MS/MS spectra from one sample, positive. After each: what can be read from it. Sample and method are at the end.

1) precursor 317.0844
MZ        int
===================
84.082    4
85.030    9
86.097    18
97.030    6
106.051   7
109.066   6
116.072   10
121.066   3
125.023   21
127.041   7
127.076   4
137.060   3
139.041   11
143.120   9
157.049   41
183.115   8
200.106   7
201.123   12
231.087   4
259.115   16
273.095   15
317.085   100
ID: Neutral losses: CO2 to 273.095. By mass alone: 137.060 C8H9O2+, 125.023 C6H5O3+, 86.097 C5H12N+. Possible markers: 86.097 (leucine or isoleucine immonium). RT 0.6 min.

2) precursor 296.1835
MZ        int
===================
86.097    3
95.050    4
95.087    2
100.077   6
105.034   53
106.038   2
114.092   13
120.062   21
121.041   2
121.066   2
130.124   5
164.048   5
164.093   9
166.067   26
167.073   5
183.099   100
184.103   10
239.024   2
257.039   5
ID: By mass alone: 164.093 C7H10N5+, 114.092 C6H12NO+. RT 1.0 min.

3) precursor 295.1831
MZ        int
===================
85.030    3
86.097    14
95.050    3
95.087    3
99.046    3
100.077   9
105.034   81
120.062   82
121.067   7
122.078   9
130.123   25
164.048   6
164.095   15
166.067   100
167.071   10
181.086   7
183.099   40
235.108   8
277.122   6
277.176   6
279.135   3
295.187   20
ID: By mass alone: 130.123 C7H16NO+, 86.097 C5H12N+. RT 1.1 min.

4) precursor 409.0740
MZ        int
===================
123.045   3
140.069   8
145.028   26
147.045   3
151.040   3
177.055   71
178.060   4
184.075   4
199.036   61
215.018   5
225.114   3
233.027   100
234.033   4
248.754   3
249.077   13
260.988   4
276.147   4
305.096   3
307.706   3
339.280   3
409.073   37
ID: [M+Na]+ of C16H18O11, probably O-Feruloylgalactaric acid, COc1cc(C=CC(=O)OC(C(=O)O)C(O)C(O)C(O)C(=O)O)ccc1O. Estimated probability 0.83. RT 1.4 min.
Assigned peaks: m/z 409.073 precursor | m/z 233.027 C6H10NaO8+ | m/z 215.018 C8H7O7+ | m/z 199.036 C10H8NaO3+ | m/z 177.055 C10H9O3+ feruloyl acylium | m/z 145.028 C9H5O2+
Chance of each structure for C16H18O11 [M+Na]+: O-Feruloylgalactaric acid, COc1cc(C=CC(=O)OC(C(=O)O)C(O)C(O)C(O)C(=O)O)ccc1O: 0.83 | none of these: 0.17

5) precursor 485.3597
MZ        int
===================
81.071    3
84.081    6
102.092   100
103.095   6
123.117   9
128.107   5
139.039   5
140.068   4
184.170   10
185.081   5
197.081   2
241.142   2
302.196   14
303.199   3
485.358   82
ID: [M+H]+ of C26H48N2O6, probably CC1(C)CC(OC(=O)CCC(=O)OC2CC(C)(C)N(CCO)C(C)(C)C2)CC(C)(C)N1CCO. Class: Piperidines. Estimated probability 0.72. RT 1.8 min.
Assigned peaks: m/z 485.358 precursor | m/z 302.196 C15H28NO5+ | m/z 185.081 C9H13O4+ | m/z 184.170 C11H22NO+ | m/z 139.039 C7H7O3+ | m/z 128.107 C7H14NO+ | m/z 123.117 C9H15+ | m/z 102.092 C5H12NO+ | m/z 84.081 C5H10N+ tetrahydropyridinium (piperidine type)
Chance of each structure for C26H48N2O6 [M+H]+: CC1(C)CC(OC(=O)CCC(=O)OC2CC(C)(C)N(CCO)C(C)(C)C2)CC(C)(C)N1CCO: 0.72 | CCON1C(C)(C)CC(OC(=O)CCC(=O)OC2CC(C)(C)N(OCC)C(C)(C)C2)CC1(C)C: 0.04 | none of these: 0.24

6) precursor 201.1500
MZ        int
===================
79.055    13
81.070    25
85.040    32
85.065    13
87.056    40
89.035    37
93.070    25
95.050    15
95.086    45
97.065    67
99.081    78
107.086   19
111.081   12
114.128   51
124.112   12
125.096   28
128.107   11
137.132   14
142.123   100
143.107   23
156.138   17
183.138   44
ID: Tentative composition C11H21O3+. Estimated probability 0.83. RT 2.0 min.
Assigned peaks: m/z 183.138 C11H19O2+ (loss of H2O) | m/z 143.107 C8H15O2+ (loss of C3H6O) | m/z 137.132 C10H17+ (loss of CH2O2 + H2O) | m/z 111.081 C7H11O+ (loss of C4H10O2) | m/z 107.086 C8H11+ (loss of C3H10O3) | m/z 99.081 C6H11O+ | m/z 97.065 C6H9O+ | m/z 95.086 C7H11+ | m/z 95.050 C6H7O+ | m/z 93.070 C7H9+ | m/z 85.065 C5H9O+ | m/z 81.070 C6H9+ | m/z 79.055 C6H7+

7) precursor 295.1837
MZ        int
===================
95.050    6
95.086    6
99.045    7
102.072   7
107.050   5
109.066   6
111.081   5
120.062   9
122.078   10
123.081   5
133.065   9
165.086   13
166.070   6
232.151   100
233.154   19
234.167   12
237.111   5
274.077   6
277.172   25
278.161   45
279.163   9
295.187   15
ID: By mass alone: 111.081 C7H11O+, 95.086 C7H11+, 95.050 C6H7O+. RT 2.0 min.

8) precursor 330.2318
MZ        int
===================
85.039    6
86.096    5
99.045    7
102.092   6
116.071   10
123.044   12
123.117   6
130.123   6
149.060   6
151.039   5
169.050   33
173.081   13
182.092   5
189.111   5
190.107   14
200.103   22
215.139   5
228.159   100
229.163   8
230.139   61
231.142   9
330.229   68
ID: By mass alone: 130.123 C7H16NO+, 123.117 C9H15+, 123.044 C7H7O2+, 116.071 C5H10NO2+, 102.092 C5H12NO+, 99.045 C5H7O2+, 86.096 C5H12N+, 85.039 C3H5N2O+. RT 2.0 min.

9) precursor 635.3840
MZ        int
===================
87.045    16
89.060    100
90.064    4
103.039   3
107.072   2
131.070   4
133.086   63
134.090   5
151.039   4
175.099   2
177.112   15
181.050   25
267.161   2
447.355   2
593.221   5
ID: [M+H]+ of C28H58O15, probably HO-PEG14-OH, OCCOCCOCCOCCOCCOCCOCCOCCOCCOCCOCCOCCOCCOCCO. Class: Organooxygen compounds. Estimated probability 0.82. RT 2.6 min.
Assigned peaks: m/z 181.050 C9H9O4+ | m/z 177.112 C8H17O4+ | m/z 133.086 C6H13O3+ | m/z 131.070 C6H11O3+ | m/z 89.060 C4H9O2+ | m/z 87.045 C4H7O2+
Chance of each structure for C28H58O15 [M+H]+: HO-PEG14-OH, OCCOCCOCCOCCOCCOCCOCCOCCOCCOCCOCCOCCOCCOCCO: 0.82 | none of these: 0.18

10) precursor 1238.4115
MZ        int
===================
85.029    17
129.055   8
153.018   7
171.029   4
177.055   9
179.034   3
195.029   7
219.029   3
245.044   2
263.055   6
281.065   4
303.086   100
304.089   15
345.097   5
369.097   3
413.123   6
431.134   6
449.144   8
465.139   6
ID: [2M+NH4]+ of C28H34O15; probably Hesperidin, COc1ccc(C2CC(=O)c3c(O)cc(OC4OC(COC5OC(C)C(O)C(O)C5O)C(O)C(O)C4O)cc3O2)cc1O or a near isomer. Class: Flavonoids. Another ion of the same compound would help confirm this. Estimated probability 0.86. RT 2.8 min.
Assigned peaks: m/z 465.139 C22H25O11+ | m/z 449.144 C22H25O10+ | m/z 431.134 C22H23O9+ | m/z 413.123 C22H21O8+ | m/z 345.097 C18H17O7+ | m/z 303.086 C16H15O6+ | m/z 263.055 C13H11O6+ | m/z 195.029 C9H7O5+ | m/z 177.055 C10H9O3+ | m/z 171.029 C7H7O5+ | m/z 153.018 C7H5O4+ | m/z 129.055 C6H9O3+ | m/z 85.029 C4H5O2+

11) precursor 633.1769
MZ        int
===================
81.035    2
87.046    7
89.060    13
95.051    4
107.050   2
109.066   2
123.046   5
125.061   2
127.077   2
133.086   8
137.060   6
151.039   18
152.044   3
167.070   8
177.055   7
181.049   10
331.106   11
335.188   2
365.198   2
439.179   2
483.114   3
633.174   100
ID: By mass alone: 133.086 C6H13O3+, 89.060 C4H9O2+. Possible markers: 133.086 (polyethylene glycol unit), 89.060 (polyethylene glycol unit). RT 2.9 min.

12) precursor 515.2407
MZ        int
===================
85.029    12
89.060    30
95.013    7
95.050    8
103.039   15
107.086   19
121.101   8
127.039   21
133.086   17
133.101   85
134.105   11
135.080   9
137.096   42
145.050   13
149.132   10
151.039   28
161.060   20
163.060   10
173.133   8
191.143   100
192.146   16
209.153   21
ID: By mass alone: 173.133 C13H17+, 163.060 C6H11O5+, 149.132 C11H17+, 145.050 C6H9O4+, 137.096 C9H13O+, 133.101 C10H13+, 133.086 C6H13O3+, 127.039 C6H7O3+, 121.101 C9H13+, 107.086 C8H11+, 103.039 C4H7O3+, 95.050 C6H7O+, 95.013 C5H3O2+, 89.060 C4H9O2+, 85.029 C4H5O2+. Possible markers: 133.086 (polyethylene glycol unit), 89.060 (polyethylene glycol unit). RT 3.0 min.

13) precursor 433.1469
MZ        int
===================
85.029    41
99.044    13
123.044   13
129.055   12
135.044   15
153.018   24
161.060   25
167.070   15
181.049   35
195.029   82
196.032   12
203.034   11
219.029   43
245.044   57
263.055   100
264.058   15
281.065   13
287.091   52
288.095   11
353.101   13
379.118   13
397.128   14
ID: Ion C22H25O9+, likely [M+H]+ of C22H24O9; structure open. Estimated probability 0.85. RT 3.2 min.
Assigned peaks: m/z 397.128 C22H21O7+ (loss of 2 H2O) | m/z 379.118 C22H19O6+ (loss of 3 H2O) | m/z 353.101 C20H17O6+ (loss of C2H8O3) | m/z 287.091 C16H15O5+ | m/z 281.065 C13H13O7+ | m/z 263.055 C13H11O6+ | m/z 245.044 C13H9O5+ | m/z 219.029 C11H7O5+ | m/z 203.034 C11H7O4+ | m/z 195.029 C9H7O5+ | m/z 181.049 C9H9O4+ | m/z 167.070 C9H11O3+ | m/z 161.060 C10H9O2+ | m/z 153.018 C7H5O4+ | m/z 135.044 C8H7O2+ | m/z 129.055 C6H9O3+ | m/z 123.044 C7H7O2+ | m/z 99.044 C5H7O2+ | m/z 85.029 C4H5O2+

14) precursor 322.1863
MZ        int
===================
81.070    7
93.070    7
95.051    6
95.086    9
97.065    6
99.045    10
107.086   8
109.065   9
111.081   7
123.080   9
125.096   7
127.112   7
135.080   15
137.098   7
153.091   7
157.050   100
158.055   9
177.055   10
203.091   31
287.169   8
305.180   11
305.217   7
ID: Tentative composition C14H28NO7+. The call may need more than this one scan. Estimated probability 0.53. RT 3.5 min.
Assigned peaks: m/z 203.091 C9H15O5+ | m/z 177.055 C10H9O3+ | m/z 157.050 C7H9O4+ | m/z 153.091 C9H13O2+ | m/z 127.112 C8H15O+ | m/z 111.081 C7H11O+ | m/z 109.065 C7H9O+ | m/z 107.086 C8H11+ | m/z 99.045 C5H7O2+ | m/z 97.065 C6H9O+ | m/z 95.086 C7H11+ | m/z 93.070 C7H9+ | m/z 81.070 C6H9+

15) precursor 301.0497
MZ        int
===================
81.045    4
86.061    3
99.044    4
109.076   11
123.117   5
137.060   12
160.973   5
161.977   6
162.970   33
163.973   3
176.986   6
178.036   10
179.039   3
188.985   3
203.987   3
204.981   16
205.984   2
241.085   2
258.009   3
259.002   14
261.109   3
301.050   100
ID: Neutral losses: C3H6 to 259.002. By mass alone: 109.076 C6H9N2+, 99.044 C5H7O2+, 86.061 C4H8NO+, 81.045 C4H5N2+. RT 3.7 min.

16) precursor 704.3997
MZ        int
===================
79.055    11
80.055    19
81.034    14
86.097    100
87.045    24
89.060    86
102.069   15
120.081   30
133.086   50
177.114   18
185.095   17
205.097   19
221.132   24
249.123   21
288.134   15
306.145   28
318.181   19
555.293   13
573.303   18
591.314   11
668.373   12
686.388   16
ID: By mass alone: 133.086 C6H13O3+, 120.081 C8H10N+, 89.060 C4H9O2+, 87.045 C4H7O2+, 86.097 C5H12N+, 81.034 C5H5O+, 79.055 C6H7+. Possible markers: 133.086 (polyethylene glycol unit), 120.081 (phenylalanine immonium), 89.060 (polyethylene glycol unit). RT 3.7 min.

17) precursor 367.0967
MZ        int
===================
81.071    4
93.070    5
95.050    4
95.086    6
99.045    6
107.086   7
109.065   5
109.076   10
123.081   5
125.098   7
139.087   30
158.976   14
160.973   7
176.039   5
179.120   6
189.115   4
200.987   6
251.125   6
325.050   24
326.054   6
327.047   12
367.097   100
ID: Formula candidates: C18H21Cl2N2O2+ (76% of fragment height). Neutral losses: C3H6 to 325.050. By mass alone: 139.087 C7H11N2O+, 109.076 C6H9N2+, 109.065 C7H9O+, 107.086 C8H11+, 99.045 C5H7O2+, 95.086 C7H11+, 95.050 C6H7O+, 93.070 C7H9+, 81.071 C6H9+. RT 3.9 min.

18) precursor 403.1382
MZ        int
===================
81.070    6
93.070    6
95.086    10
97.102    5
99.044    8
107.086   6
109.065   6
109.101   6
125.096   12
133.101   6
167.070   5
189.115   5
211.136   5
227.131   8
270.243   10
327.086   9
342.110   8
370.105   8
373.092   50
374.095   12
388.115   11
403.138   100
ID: Tentative composition C21H23O8+. Class: Flavonoids. Estimated probability 0.86. RT 4.0 min.
Assigned peaks: m/z 403.138 precursor | m/z 388.115 C20H20O8+• | m/z 373.092 C19H17O8+ (loss of C2H6) | m/z 370.105 C20H18O7+• | m/z 342.110 C19H18O6+• | m/z 327.086 C18H15O6+ (loss of C3H8O2) | m/z 167.070 C9H11O3+ | m/z 133.101 C10H13+ | m/z 109.101 C8H13+ | m/z 109.065 C7H9O+ | m/z 107.086 C8H11+ | m/z 99.044 C5H7O2+ | m/z 97.102 C7H13+ | m/z 95.086 C7H11+ | m/z 93.070 C7H9+ | m/z 81.070 C6H9+

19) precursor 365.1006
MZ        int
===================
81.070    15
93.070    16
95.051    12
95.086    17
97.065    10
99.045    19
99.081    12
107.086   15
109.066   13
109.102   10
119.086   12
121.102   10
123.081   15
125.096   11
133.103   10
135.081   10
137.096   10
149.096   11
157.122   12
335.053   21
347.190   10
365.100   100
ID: Ion C19H18NaO6+, likely [M+Na]+ of C19H18O6; structure open. Estimated probability 0.83. RT 4.2 min.
Assigned peaks: m/z 365.100 precursor | m/z 335.053 C17H12NaO6+ (loss of C2H6) | m/z 149.096 C10H13O+ | m/z 137.096 C9H13O+ | m/z 121.102 C9H13+ | m/z 119.086 C9H11+ | m/z 109.102 C8H13+ | m/z 107.086 C8H11+ | m/z 99.081 C6H11O+ | m/z 99.045 C5H7O2+ | m/z 97.065 C6H9O+ | m/z 95.086 C7H11+ | m/z 93.070 C7H9+ | m/z 81.070 C6H9+

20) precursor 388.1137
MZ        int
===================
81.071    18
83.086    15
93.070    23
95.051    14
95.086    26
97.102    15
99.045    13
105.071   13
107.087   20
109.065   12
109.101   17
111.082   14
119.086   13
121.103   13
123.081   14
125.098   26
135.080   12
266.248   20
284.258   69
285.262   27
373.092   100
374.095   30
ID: By mass alone: 119.086 C9H11+, 109.101 C8H13+, 109.065 C7H9O+, 105.071 C8H9+, 99.045 C5H7O2+, 97.102 C7H13+, 95.086 C7H11+, 93.070 C7H9+, 83.086 C6H11+. RT 4.4 min.

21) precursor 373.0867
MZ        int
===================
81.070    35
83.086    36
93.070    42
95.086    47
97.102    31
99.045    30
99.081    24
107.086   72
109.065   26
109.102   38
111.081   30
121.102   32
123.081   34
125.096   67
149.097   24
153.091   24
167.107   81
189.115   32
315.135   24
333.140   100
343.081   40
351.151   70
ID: By mass alone: 149.097 C10H13O+, 121.102 C9H13+, 111.081 C7H11O+, 109.102 C8H13+, 109.065 C7H9O+, 107.086 C8H11+, 99.081 C6H11O+, 99.045 C5H7O2+, 97.102 C7H13+, 95.086 C7H11+, 93.070 C7H9+, 83.086 C6H11+, 81.070 C6H9+. RT 4.4 min.

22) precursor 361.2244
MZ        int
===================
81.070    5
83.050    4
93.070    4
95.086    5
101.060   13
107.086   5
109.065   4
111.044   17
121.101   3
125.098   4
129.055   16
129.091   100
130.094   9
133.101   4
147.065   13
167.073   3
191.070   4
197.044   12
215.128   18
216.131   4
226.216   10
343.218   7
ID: By mass alone: 147.065 C6H11O4+, 129.091 C7H13O2+, 129.055 C6H9O3+, 111.044 C6H7O2+, 101.060 C5H9O2+, 95.086 C7H11+. RT 4.6 min.

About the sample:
Listed for the study as a whole: Homo sapiens, environmental samples
MS platform: Orbitrap (Q-Exactive)
Preparation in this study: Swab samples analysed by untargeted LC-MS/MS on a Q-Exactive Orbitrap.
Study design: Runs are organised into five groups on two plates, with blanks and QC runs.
Material: swab
